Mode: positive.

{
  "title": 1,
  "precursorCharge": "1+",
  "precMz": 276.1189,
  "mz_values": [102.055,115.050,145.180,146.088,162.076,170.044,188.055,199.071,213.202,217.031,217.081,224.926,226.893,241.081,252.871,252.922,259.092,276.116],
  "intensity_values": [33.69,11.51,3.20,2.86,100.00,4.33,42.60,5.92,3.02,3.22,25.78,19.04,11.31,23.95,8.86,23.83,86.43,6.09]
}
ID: Tentative composition C10H18N3O6+. RT = 58 s

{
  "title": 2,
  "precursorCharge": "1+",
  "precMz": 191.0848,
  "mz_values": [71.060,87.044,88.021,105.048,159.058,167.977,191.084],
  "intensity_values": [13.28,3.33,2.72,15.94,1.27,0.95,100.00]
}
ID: Likely formula C7H14N2O2S ([M+H]+, ion C7H15N2O2S+). RT = 90 s

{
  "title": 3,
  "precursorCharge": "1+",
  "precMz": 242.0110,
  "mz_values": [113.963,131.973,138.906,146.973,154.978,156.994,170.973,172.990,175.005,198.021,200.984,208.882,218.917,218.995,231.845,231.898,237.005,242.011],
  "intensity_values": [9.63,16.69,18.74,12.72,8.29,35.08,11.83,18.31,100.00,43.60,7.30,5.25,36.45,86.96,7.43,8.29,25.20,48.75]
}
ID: Reads as iron adduct ion (FeC8H12NO4+). RT = 121 s

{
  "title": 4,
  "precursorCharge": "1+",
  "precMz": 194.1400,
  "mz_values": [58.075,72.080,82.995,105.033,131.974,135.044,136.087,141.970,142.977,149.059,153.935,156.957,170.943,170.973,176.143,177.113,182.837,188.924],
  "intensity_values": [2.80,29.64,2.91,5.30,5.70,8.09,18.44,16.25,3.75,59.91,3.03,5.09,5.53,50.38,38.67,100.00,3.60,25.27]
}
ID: Tentative composition C9H16N5+. RT = 141 s

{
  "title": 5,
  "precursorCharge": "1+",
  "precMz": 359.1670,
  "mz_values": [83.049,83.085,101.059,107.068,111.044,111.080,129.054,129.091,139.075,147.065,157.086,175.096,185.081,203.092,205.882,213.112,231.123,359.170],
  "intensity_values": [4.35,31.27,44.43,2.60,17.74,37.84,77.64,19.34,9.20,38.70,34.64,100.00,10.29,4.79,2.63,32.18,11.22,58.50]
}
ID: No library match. No formula scored well. RT = 308 s

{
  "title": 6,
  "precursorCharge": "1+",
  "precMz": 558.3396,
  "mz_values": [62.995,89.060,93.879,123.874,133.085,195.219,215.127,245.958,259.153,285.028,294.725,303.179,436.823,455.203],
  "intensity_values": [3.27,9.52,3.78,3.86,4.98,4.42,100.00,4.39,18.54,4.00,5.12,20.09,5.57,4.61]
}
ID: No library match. Ranked ion formulas (unconfirmed): C30H49NNaO7+, score 0.33. RT = 357 s

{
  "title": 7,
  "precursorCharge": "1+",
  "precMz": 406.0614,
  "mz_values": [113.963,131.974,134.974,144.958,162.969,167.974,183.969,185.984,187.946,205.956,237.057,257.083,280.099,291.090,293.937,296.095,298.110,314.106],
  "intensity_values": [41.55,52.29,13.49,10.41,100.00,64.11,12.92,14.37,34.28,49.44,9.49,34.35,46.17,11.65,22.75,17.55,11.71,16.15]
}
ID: Reads as inorganic or metal-containing ion. RT = 381 s

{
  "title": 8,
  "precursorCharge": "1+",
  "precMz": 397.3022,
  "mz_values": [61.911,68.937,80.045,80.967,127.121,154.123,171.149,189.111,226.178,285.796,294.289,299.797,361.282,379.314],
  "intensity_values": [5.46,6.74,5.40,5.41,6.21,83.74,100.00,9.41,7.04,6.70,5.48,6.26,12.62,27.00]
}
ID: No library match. No formula scored well. RT = 411 s

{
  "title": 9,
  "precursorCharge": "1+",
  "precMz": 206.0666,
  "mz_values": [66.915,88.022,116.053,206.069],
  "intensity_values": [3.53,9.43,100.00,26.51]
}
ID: Likely formula C8H15NOS2 ([M+H]+, ion C8H16NOS2+). RT = 412 s

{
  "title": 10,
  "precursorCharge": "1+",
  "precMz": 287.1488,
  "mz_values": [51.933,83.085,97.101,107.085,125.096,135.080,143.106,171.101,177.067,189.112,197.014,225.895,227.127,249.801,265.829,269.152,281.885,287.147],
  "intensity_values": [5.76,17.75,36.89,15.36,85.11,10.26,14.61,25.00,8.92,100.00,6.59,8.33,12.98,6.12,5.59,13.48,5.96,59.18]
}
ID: Tentative composition C14H23O6+. RT = 415 s

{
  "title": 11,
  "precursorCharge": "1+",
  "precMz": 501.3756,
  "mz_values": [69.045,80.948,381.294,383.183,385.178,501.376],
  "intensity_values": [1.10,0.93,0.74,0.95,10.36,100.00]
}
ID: Tentative composition C26H54NaO7+. Another ion of the same compound would help confirm this. RT = 644 s

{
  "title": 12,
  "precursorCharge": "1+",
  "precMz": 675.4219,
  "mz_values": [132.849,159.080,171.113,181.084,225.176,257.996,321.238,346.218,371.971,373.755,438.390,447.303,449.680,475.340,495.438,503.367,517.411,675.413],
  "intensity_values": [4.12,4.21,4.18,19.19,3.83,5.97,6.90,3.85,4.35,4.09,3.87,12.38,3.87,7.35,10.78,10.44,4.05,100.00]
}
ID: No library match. No formula scored well. RT = 710 s

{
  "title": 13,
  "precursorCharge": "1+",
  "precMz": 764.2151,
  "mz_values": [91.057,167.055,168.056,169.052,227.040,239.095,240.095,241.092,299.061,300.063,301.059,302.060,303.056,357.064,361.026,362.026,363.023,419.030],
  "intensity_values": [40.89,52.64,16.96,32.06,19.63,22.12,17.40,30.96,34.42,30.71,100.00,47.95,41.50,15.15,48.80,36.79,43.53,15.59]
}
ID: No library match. No formula scored well. RT = 727 s

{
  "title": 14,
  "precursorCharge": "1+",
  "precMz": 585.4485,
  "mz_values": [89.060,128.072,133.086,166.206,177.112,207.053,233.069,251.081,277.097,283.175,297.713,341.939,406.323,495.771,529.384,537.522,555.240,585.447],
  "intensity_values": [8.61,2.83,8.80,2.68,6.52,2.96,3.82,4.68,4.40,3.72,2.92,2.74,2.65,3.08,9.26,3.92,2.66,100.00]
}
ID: Tentative composition C35H62NaO5+. Another ion of the same compound would help confirm this. RT = 836 s

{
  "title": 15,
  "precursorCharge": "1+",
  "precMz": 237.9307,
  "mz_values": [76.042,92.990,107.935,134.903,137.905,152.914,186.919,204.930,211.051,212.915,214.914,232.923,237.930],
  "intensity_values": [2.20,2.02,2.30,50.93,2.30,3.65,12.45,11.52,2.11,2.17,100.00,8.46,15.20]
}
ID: Reads as inorganic or metal-containing ion. RT = 896 s

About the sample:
Acquired on: LTQ Orbitrap Elite
Sample metadata: run type: blank; method: LC-MS/MS positive mode, LTQ Orbitrap Elite
Study: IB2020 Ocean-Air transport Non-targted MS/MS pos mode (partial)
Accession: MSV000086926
